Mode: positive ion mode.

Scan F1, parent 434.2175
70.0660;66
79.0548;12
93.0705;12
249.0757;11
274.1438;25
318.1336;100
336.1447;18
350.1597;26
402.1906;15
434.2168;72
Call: Precursor loses CH4O to 402.1906. C23H32NO7+; most likely C23H31NO7 as [M+H]+. No structure assigned. Energy setting: 27.5.

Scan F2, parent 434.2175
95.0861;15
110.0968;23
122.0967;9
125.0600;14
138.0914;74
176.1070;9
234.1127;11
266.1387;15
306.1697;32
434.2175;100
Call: Ion formula probably C23H32NO7+. Energy setting: 27.5.

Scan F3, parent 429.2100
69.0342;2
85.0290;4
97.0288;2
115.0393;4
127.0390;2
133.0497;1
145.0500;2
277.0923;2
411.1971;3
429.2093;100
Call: Ion formula probably C19H34NaO9+. Energy setting: 27.5.

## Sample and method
Source given for the study: Stemona japonica
Mass spectrometer: Q Exactive
Title: Reference metabolome of Stemona japonica, several tissues, redundant spectra removed
